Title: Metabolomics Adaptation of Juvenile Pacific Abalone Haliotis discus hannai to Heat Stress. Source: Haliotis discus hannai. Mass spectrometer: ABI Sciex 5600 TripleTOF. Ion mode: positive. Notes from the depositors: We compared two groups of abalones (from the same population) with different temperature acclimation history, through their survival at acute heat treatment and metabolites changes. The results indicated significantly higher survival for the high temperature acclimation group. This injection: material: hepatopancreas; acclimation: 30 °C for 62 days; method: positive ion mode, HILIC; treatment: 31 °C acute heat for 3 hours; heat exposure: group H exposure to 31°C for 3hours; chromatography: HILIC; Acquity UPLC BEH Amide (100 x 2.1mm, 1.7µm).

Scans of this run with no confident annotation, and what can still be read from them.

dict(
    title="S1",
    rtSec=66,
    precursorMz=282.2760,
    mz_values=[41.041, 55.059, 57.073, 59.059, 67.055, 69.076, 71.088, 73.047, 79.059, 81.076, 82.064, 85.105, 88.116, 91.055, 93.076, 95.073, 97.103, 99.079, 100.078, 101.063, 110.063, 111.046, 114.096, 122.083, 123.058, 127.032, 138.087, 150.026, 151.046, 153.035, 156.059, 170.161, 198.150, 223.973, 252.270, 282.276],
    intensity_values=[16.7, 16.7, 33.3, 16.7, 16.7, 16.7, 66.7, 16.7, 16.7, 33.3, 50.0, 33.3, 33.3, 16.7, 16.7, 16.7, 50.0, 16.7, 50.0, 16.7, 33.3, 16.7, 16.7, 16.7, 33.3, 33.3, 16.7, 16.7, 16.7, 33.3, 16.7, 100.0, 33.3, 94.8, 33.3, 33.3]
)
Losses from the precursor: CH2O to 252.270. By mass alone: 67.055 C5H7+. No confident formula. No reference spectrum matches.

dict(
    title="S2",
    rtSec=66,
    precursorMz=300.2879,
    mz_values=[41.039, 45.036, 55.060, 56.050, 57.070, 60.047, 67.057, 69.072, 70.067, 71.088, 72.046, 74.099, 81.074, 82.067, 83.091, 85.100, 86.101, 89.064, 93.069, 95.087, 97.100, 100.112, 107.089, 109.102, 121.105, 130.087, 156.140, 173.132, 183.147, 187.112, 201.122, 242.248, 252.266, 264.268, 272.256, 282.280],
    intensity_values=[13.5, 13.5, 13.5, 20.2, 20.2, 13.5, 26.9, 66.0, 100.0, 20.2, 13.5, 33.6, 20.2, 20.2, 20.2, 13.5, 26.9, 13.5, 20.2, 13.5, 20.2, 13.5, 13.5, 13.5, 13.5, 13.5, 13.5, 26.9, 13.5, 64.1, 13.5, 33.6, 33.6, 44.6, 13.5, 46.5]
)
Ion formula C18H38NO2+; adduct and structure open.

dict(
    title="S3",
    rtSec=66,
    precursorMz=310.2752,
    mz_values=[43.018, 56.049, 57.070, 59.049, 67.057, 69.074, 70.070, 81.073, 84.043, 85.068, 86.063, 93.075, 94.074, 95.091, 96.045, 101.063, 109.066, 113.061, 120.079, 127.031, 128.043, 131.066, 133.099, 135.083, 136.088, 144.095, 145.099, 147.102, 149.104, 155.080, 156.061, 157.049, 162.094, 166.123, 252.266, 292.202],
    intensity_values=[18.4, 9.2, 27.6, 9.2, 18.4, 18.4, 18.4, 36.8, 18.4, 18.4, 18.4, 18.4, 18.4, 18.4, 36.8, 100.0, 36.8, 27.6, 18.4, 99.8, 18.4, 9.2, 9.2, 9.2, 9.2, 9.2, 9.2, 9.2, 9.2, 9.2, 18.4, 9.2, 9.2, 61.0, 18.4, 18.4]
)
By mass alone: 59.049 C3H7O+, 57.070 C4H9+, 56.049 C3H6N+, 43.018 C2H3O+. No confident formula. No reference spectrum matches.

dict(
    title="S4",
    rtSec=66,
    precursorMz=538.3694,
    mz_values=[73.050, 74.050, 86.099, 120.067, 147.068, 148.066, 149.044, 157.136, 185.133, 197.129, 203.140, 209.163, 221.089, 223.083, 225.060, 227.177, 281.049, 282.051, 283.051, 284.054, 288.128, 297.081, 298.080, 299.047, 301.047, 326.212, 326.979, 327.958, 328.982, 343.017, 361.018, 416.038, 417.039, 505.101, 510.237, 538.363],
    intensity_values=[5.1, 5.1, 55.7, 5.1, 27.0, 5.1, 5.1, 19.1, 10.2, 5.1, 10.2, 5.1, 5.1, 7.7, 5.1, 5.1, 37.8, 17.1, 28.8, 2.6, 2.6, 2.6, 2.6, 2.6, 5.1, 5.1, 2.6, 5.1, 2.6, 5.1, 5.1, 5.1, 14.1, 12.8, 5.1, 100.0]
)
By mass alone: 120.067 C4H10NO3+, 86.099 C5H12N+. Possible markers: 86.099 (leucine or isoleucine immonium). No confident formula. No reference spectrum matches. The spectrum may be mixed.

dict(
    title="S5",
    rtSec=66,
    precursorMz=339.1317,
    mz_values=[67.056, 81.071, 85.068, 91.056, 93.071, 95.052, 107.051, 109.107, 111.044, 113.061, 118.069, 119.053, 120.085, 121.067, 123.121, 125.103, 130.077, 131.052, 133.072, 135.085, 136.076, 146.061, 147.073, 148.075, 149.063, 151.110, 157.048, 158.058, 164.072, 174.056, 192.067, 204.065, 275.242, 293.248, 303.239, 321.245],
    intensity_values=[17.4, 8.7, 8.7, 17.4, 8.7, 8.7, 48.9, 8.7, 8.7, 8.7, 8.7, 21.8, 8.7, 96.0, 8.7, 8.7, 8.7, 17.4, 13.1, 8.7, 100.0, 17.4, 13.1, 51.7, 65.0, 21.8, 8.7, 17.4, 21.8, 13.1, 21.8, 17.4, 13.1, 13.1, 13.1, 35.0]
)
Likely formula C19H18N2O4 ([M+H]+, ion C19H19N2O4+).
Peak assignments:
192.067 C10H10NO3+
174.056 C10H8NO2+
164.072 C9H10NO2+
146.061 C9H8NO+
136.076 C8H10NO+
121.067 C8H9O+
113.061 C6H9O2+
111.044 C6H7O2+
107.051 C7H7O+
93.071 C7H9+
91.056 C7H7+
81.071 C6H9+
67.056 C5H7+
Structure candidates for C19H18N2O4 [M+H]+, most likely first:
0.35 O=C1NC(CO)C(c2ccc(O)cc2)OC1c1c[nH]c2ccccc12
0.65 other

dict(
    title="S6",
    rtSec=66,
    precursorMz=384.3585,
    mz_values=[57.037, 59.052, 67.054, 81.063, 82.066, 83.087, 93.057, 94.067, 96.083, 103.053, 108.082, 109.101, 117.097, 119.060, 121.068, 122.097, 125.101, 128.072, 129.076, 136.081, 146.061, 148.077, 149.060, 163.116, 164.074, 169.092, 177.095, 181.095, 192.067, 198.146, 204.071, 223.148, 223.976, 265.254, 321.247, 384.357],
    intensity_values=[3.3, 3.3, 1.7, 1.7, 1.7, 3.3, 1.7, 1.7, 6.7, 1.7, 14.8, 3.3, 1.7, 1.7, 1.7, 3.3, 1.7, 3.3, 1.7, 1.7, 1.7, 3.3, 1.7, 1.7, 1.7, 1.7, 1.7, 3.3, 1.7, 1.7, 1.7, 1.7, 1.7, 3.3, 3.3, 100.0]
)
By mass alone: 108.082 C7H10N+, 96.083 C6H10N+, 94.067 C6H8N+, 83.087 C6H11+. Formula candidates: C27H46N+ (41% of fragment height); C22H46N3O2+ (61% of fragment height). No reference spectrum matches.

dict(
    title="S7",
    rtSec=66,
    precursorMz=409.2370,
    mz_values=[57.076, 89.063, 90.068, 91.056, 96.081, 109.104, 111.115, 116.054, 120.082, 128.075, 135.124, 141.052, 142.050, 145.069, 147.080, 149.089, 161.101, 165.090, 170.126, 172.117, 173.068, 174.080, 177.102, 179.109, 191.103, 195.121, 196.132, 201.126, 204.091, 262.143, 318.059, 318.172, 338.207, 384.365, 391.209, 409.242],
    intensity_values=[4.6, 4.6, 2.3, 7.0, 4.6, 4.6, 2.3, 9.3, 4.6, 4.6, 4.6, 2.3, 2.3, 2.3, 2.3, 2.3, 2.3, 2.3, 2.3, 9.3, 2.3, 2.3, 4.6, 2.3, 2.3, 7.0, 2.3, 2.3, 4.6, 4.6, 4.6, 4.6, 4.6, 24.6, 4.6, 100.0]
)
Ion formula probably C18H34N4NaO5+. Another ion of the same compound would help confirm this.

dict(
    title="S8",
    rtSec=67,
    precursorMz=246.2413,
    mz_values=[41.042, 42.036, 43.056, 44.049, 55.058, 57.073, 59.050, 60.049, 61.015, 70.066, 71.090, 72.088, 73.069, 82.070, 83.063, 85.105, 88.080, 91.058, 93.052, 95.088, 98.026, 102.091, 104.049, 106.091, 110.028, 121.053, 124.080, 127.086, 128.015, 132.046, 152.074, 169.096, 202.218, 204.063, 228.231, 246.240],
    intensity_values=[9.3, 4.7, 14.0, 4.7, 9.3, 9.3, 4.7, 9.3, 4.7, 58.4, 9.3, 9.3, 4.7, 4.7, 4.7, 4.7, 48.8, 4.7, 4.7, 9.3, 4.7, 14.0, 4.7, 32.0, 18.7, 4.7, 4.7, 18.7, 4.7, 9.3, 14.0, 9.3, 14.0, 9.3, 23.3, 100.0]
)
By mass alone: 59.050 C3H7O+, 44.049 C2H6N+, 43.056 C3H7+. No confident formula. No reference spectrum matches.

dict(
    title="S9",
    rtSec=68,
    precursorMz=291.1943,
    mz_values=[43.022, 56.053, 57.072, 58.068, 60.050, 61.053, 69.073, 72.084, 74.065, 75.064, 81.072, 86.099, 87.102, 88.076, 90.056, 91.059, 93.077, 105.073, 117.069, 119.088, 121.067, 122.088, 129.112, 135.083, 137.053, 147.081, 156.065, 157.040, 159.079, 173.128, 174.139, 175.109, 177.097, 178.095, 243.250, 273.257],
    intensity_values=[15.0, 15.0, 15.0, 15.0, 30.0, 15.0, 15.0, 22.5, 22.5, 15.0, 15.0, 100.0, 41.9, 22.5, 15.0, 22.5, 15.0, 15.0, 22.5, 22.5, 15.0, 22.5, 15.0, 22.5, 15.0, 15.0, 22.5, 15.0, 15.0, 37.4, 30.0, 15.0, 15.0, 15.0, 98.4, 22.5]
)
Ion formula probably C18H27O3+. This spectrum alone may not be enough to confirm it. Much of the strong signal is not assigned to this ion.

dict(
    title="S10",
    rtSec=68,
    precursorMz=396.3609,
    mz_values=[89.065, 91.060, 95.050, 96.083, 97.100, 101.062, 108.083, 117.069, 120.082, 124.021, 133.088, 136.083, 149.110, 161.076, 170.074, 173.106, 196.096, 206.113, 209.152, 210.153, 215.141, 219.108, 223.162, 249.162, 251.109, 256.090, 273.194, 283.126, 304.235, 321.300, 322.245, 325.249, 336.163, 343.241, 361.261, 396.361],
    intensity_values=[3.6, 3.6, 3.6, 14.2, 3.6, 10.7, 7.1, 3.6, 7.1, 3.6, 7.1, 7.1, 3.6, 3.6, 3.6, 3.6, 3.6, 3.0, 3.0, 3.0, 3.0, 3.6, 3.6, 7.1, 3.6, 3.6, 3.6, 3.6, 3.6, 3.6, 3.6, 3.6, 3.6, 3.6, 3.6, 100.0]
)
By mass alone: 120.082 C8H10N+, 101.062 C5H9O2+, 97.100 C7H13+, 96.083 C6H10N+. Possible markers: 120.082 (phenylalanine immonium). No confident formula. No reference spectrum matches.

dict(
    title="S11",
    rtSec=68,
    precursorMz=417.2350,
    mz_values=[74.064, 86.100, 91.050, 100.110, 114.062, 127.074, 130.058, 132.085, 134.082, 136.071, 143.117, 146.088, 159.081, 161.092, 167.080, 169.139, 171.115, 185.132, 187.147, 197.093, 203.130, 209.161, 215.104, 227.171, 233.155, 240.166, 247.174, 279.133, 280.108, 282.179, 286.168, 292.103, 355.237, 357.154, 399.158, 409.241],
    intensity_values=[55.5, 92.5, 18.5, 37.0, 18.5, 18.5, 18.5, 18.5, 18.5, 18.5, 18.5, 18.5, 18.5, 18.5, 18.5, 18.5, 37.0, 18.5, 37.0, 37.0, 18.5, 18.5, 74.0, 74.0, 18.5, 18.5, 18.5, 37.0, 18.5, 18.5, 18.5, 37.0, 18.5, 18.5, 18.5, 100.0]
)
By mass alone: 161.092 C6H13N2O3+, 134.082 C5H12NO3+. No confident formula. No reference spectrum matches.

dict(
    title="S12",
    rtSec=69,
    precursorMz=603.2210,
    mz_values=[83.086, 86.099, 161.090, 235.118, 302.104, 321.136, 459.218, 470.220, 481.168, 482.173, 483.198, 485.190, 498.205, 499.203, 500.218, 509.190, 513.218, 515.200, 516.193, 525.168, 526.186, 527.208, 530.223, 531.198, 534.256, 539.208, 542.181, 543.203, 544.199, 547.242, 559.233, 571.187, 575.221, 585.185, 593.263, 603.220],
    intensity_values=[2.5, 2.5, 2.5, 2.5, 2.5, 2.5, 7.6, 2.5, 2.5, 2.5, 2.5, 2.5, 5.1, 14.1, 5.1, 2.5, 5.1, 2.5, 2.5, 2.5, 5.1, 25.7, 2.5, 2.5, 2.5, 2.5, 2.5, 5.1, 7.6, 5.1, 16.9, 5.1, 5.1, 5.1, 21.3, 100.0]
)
Losses from the precursor: C2H4O2 to 543.203. By mass alone: 86.099 C5H12N+, 83.086 C6H11+. No confident formula. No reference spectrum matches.

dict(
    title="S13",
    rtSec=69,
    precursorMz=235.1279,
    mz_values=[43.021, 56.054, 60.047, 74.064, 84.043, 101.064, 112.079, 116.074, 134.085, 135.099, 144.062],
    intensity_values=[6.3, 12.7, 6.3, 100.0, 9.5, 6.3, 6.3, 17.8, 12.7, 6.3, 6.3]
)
Ion formula C9H19N2O5+; adduct and structure open. This scan alone may not settle the call. Much of the strong signal is not assigned to this ion.

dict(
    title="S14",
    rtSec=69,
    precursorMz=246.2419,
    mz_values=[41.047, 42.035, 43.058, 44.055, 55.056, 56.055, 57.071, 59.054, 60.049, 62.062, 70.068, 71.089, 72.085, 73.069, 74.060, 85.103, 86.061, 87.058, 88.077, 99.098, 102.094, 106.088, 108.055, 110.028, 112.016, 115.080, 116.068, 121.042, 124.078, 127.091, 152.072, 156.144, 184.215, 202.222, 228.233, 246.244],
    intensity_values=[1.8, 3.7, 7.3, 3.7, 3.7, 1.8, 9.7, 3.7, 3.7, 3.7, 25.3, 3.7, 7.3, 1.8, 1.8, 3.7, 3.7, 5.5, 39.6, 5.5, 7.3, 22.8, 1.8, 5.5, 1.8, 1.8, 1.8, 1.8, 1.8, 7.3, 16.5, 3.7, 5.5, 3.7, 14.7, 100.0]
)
Ion formula probably C14H32NO2+. This scan alone may not settle the call.

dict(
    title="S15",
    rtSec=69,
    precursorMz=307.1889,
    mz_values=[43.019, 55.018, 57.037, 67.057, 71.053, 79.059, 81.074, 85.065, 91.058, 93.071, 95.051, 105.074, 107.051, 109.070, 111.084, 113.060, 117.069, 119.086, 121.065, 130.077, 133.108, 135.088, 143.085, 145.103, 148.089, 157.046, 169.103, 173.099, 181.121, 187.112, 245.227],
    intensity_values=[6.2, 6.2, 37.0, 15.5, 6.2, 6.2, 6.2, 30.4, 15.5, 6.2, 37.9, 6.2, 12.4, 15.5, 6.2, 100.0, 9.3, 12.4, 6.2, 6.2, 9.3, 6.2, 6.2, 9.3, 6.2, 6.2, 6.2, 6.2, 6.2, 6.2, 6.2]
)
Ion formula probably C18H27O4+.
Peak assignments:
187.112 C13H15O+
173.099 C12H13O+
145.103 C11H13+
143.085 C11H11+
121.065 C8H9O+
119.086 C9H11+
113.060 C6H9O2+
107.051 C7H7O+
95.051 C6H7O+
93.071 C7H9+
85.065 C5H9O+
55.018 C3H3O+
43.019 C2H3O+

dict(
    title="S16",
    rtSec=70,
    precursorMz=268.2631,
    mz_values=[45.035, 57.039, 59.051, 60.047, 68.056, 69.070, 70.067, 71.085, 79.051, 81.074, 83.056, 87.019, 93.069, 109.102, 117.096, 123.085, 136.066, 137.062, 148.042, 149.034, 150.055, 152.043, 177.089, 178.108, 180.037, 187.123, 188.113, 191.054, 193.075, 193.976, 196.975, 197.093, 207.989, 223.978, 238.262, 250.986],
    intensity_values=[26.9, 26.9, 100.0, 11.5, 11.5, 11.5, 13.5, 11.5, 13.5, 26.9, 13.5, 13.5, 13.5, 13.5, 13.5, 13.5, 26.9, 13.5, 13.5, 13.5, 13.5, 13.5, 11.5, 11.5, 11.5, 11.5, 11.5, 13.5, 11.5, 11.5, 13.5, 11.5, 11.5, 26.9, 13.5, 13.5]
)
Ion formula C17H34NO+; adduct and structure open. Another ion of the same compound would help confirm this. Much of the strong signal is not assigned to this ion.
